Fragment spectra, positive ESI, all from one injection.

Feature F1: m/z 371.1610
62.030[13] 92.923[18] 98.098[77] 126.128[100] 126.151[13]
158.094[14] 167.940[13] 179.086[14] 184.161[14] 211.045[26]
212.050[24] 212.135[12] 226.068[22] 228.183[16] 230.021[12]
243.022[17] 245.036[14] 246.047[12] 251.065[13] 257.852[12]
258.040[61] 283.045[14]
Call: Best ion formula, uncertain: C21H27N2S2+. Estimated probability 0.89. It comes off at 262 s.
Annotated peaks: 98.098: C6H12N+ | 126.128: C8H16N+ | 158.094: C11H12N+ | 226.068: C14H12NS+ | 258.040: C14H12NS2+

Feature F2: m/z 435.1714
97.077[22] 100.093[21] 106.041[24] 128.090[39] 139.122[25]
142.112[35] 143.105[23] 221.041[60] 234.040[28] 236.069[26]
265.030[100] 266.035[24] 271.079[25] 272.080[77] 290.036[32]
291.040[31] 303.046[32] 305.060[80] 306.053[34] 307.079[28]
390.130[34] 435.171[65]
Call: [M+H]+ of C23H25F3N2OS; best candidate, uncertain: Flupenthixol, OCCN1CCN(CCC=C2c3ccccc3Sc3ccc(C(F)(F)F)cc32)CC1. Estimated probability 0.61. It comes off at 263 s.
Structure candidates for C23H25F3N2OS [M+H]+, most likely first: Flupenthixol, OCCN1CCN(CCC=C2c3ccccc3Sc3ccc(C(F)(F)F)cc32)CC1: 0.61 | OCCN1CCN(CCC=C2c3ccccc3Sc3cccc(C(F)(F)F)c32)CC1: 0.04 | other: 0.35
Annotated peaks: 97.077: C5H9N2+ | 139.122: C8H15N2+ | 265.030: C14H8F3S+ | 291.040: C14H9F2N2OS+ | 303.046: C17H10F3S+ | 305.060: C17H12F3S+ | 306.053: C16H11F3NS+ | 435.171: C23H26F3N2OS+ precursor

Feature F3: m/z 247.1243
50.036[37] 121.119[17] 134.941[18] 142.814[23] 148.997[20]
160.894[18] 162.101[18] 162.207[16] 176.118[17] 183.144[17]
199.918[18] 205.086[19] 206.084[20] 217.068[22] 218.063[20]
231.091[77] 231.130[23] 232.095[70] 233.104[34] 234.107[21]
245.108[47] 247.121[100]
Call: Ion formula C17H15N2+; adduct and structure open. Much of the strong signal is not assigned to this ion. It comes off at 264 s.

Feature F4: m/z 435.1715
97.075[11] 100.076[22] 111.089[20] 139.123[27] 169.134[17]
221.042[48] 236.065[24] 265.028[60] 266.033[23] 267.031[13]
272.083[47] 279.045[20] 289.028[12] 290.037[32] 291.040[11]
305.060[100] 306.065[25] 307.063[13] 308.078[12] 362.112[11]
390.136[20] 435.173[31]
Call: [M+H]+ of C23H25F3N2OS, probably Flupenthixol, OCCN1CCN(CCC=C2c3ccccc3Sc3ccc(C(F)(F)F)cc32)CC1. Class: Benzothiazines. Estimated probability 0.78. It comes off at 264 s.
Structure candidates for C23H25F3N2OS [M+H]+, most likely first: Flupenthixol, OCCN1CCN(CCC=C2c3ccccc3Sc3ccc(C(F)(F)F)cc32)CC1: 0.78 | OCCN1CCN(CCC=C2c3ccccc3Sc3cccc(C(F)(F)F)c32)CC1: 0.04 | other: 0.18
Annotated peaks: 97.075: C5H9N2+ | 100.076: C5H10NO+ | 139.123: C8H15N2+ | 169.134: C9H17N2O+ | 265.028: C14H8F3S+ | 279.045: C15H10F3S+ | 289.028: C16H8F3S+ | 305.060: C17H12F3S+ | 435.173: C23H26F3N2OS+ precursor

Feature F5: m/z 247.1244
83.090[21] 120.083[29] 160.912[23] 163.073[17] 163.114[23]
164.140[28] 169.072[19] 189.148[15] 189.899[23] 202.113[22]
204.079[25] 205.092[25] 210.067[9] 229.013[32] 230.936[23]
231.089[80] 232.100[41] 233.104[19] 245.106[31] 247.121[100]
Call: C17H15N2+; most likely C17H14N2 as [M+H]+. No structure assigned. It comes off at 265 s.

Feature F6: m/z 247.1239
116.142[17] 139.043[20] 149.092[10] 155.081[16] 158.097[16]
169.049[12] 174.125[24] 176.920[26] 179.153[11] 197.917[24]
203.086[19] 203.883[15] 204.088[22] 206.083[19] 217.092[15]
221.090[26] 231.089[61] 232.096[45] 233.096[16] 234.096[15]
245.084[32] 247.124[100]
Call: Best ion formula, uncertain: C17H15N2+. Much of the strong signal is not assigned to this ion. It comes off at 267 s.

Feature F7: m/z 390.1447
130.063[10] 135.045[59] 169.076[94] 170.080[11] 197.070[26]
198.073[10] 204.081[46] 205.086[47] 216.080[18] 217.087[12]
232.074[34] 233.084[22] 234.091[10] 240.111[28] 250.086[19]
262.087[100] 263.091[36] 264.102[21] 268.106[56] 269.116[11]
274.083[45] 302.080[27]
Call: Likely Tadalafil, CN1CC(=O)N2C(Cc3c([nH]c4ccccc34)C2c2ccc3c(c2)OCO3)C1=O or a close isomer (C22H19N3O4, [M+H]+). Estimated probability 0.78. It comes off at 269 s.
Structure candidates for C22H19N3O4 [M+H]+, most likely first: Tadalafil, CN1CC(=O)N2C(Cc3c([nH]c4ccccc34)C2c2ccc3c(c2)OCO3)C1=O: 0.78 | CN1CC(=O)N2C(Cc3c(cc4ccccn34)C2c2ccc3c(c2)OCO3)C1=O: 0.04 | other: 0.18
Annotated peaks: 130.063: C9H8N+ | 135.045: C8H7O2+ | 169.076: C11H9N2+ | 197.070: C12H9N2O+ | 204.081: C15H10N+ | 205.086: C12H13O3+ | 216.080: C16H10N+ | 217.087: C13H13O3+ | 234.091: C16H12NO+ | 240.111: C14H14N3O+ | 250.086: C16H12NO2+ | 262.087: C17H12NO2+ | 264.102: C17H14NO2+ | 268.106: C15H14N3O2+ | 269.116: C17H17O3+ | 302.080: C19H12NO3+ (C3H8N2O lost)

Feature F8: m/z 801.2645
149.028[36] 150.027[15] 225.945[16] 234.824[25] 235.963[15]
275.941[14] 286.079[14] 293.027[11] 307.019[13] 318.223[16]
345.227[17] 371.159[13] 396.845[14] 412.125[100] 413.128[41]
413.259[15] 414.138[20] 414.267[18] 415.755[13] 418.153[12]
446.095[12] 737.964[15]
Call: Likely Tadalafil, CN1CC(=O)N2C(Cc3c([nH]c4ccccc34)C2c2ccc3c(c2)OCO3)C1=O or a close isomer (C22H19N3O4, [2M+Na]+). Another ion of the same compound would help confirm this. Estimated probability 0.75. It comes off at 270 s.

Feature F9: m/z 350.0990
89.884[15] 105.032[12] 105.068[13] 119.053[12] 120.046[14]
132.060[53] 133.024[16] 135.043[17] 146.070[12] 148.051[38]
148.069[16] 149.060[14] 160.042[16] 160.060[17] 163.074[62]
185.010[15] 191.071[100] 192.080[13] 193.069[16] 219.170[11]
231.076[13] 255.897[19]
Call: Tentatively tranilast, COc1ccc(C=CC(=O)Nc2ccccc2C(=O)O)cc1OC or a related isomer (C18H17NO5, [M+Na]+). Estimated probability 0.56. It comes off at 272 s.
Structure candidates for C18H17NO5 [M+Na]+, most likely first: tranilast, COc1ccc(C=CC(=O)Nc2ccccc2C(=O)O)cc1OC: 0.35 | COc1ccc(C=CC(=O)Nc2ccc(C(=O)O)cc2)cc1OC: 0.24 | COc1ccc(C=CC(=O)Nc2cccc(C(=O)O)c2)cc1OC: 0.11 | COc1ccc(C=CC(=O)NC(=O)c2ccccc2O)cc1OC: 0.07 | other: 0.23
Annotated peaks: 120.046: C7H6NO+ | 133.024: C6H6NaO2+ | 149.060: C9H9O2+ | 160.060: C6H10NO4+ | 191.071: C11H11O3+ | 231.076: C15H12NaO+

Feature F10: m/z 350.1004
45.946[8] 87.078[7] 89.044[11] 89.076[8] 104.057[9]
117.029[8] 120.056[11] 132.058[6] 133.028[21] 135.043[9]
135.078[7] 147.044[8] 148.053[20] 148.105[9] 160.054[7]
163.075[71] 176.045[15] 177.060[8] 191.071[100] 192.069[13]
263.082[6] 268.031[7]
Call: Tentatively tranilast, COc1ccc(C=CC(=O)Nc2ccccc2C(=O)O)cc1OC or a related isomer (C18H17NO5, [M+Na]+). Estimated probability 0.58. It comes off at 275 s.
Structure candidates for C18H17NO5 [M+Na]+, most likely first: COc1ccc(C=CC(=O)Nc2ccc(C(=O)O)cc2)cc1OC: 0.21 | tranilast, COc1ccc(C=CC(=O)Nc2ccccc2C(=O)O)cc1OC: 0.18 | COc1ccc(C=CC(=O)NC(=O)c2ccccc2O)cc1OC: 0.06 | other: 0.55
Annotated peaks: 117.029: C6H6NaO+ | 133.028: C8H5O2+ | 147.044: C9H7O2+ | 163.075: C10H11O2+ | 176.045: C11H7NNa+ | 191.071: C11H11O3+

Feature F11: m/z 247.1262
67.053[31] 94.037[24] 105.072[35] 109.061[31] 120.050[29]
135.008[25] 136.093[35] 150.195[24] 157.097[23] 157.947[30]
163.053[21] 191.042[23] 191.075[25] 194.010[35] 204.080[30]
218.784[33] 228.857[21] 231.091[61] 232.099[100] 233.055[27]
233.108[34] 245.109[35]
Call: Ion formula C17H15N2+; adduct and structure open. This scan alone may not settle the call. It comes off at 281 s.

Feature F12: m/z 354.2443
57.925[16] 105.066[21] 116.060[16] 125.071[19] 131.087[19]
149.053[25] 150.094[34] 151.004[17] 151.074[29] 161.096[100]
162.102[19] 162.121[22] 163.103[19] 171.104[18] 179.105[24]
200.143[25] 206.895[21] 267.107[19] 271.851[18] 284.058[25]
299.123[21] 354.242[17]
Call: Best ion formula, uncertain: C23H32NO2+. Much of the strong signal is not assigned to this ion. It comes off at 282 s.

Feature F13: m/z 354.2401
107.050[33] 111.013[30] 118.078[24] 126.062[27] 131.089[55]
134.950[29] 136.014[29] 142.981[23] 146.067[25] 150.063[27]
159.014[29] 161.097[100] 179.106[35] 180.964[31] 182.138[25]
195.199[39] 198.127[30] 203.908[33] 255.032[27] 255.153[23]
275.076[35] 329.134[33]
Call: Best ion formula, uncertain: C23H32NO2+. This scan alone may not settle the call. Much of the strong signal is not assigned to this ion. It comes off at 283 s.

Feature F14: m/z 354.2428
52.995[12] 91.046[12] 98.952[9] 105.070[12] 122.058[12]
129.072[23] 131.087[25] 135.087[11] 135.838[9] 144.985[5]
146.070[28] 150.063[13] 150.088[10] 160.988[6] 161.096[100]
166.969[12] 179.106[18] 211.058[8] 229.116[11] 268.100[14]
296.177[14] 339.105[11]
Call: C23H32NO2+; most likely C23H31NO2 as [M+H]+. No structure assigned. Much of the strong signal is not assigned to this ion. It comes off at 285 s.

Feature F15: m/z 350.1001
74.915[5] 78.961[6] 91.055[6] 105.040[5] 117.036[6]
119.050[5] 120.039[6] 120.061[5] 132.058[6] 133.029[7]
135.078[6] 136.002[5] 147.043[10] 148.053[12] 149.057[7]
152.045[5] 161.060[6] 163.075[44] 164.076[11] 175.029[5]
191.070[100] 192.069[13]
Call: [M+Na]+ of C18H17NO5; best candidate, uncertain: tranilast, COc1ccc(C=CC(=O)Nc2ccccc2C(=O)O)cc1OC. Estimated probability 0.58. It comes off at 289 s.
Structure candidates for C18H17NO5 [M+Na]+, most likely first: tranilast, COc1ccc(C=CC(=O)Nc2ccccc2C(=O)O)cc1OC: 0.58 | COc1ccc(C=CC(=O)Nc2ccc(C(=O)O)cc2)cc1OC: 0.10 | COc1ccc(C=CC(=O)Nc2cccc(C(=O)O)c2)cc1OC: 0.07 | other: 0.25
Annotated peaks: 91.055: C7H7+ | 119.050: C8H7O+ | 133.029: C8H5O2+ | 147.043: C9H7O2+ | 149.057: C7H10NaO2+ | 152.045: C9H7NNa+ | 161.060: C10H9O2+ | 163.075: C10H11O2+ | 191.070: C11H11O3+

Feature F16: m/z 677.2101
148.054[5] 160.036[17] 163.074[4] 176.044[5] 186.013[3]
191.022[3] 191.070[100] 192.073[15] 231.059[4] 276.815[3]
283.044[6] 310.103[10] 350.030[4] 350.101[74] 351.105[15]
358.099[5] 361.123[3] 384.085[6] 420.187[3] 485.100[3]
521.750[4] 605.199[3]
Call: [2M+Na]+ of C18H17NO5; best candidate, uncertain: tranilast, COc1ccc(C=CC(=O)Nc2ccccc2C(=O)O)cc1OC. Another ion of the same compound would help confirm this. Estimated probability 0.54. It comes off at 289 s.
Annotated peaks: 160.036: C7H7NNaO2+ | 191.070: C11H11O3+

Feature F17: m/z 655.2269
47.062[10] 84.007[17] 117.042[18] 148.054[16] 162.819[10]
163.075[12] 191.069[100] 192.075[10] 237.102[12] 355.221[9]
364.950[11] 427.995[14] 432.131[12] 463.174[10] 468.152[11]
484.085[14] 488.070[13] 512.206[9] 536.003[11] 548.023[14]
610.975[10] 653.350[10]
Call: Tentatively tranilast, COc1ccc(C=CC(=O)Nc2ccccc2C(=O)O)cc1OC or a related isomer (C18H17NO5, [2M+H]+). Another ion of the same compound would help confirm this. Estimated probability 0.51. It comes off at 290 s.
Annotated peaks: 84.007: C3H2NO2+ | 163.075: C10H11O2+ | 191.069: C11H11O3+ | 237.102: C15H13N2O+ | 512.206: C31H30NO6+

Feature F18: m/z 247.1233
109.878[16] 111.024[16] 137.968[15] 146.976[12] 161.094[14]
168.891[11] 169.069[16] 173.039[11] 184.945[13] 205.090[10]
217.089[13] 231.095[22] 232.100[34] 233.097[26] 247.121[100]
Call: C17H15N2+; most likely C17H14N2 as [M+H]+. No structure assigned. It comes off at 293 s.

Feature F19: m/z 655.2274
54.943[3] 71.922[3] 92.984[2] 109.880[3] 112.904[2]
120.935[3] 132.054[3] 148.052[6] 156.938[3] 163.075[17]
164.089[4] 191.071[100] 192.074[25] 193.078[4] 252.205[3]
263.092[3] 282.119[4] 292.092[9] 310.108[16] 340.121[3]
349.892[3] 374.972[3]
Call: Best ion formula, uncertain: C36H35N2O10+. Estimated probability 0.55. It comes off at 297 s.
Annotated peaks: 163.075: C10H11O2+ | 191.071: C11H11O3+ | 310.108: C18H16NO4+

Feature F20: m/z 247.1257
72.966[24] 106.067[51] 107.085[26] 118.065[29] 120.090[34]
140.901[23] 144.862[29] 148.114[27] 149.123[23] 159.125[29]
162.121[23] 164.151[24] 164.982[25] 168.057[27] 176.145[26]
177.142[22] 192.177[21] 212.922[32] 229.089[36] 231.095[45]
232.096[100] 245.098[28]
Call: Best ion formula, uncertain: C17H15N2+. This scan alone may not settle the call. Much of the strong signal is not assigned to this ion. It comes off at 299 s.

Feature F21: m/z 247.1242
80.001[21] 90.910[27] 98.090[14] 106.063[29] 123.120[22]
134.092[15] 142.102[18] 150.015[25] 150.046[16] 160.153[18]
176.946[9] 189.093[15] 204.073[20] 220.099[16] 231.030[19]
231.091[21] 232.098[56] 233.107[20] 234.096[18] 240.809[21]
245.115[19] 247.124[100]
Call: Best ion formula, uncertain: C17H15N2+. This scan alone may not settle the call. Much of the strong signal is not assigned to this ion. It comes off at 302 s.

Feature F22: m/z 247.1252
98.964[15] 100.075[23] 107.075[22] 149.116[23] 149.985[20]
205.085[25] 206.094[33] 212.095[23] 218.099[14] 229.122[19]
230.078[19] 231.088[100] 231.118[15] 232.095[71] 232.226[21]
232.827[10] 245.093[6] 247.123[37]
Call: Best ion formula, uncertain: C17H15N2+. Much of the strong signal is not assigned to this ion. It comes off at 303 s.

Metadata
Mass spectrometer: maXis
Sample: run type: standard; dose: 10 µM; extract: methanol
Data set: NIH Pharmacologically Active Library
Repository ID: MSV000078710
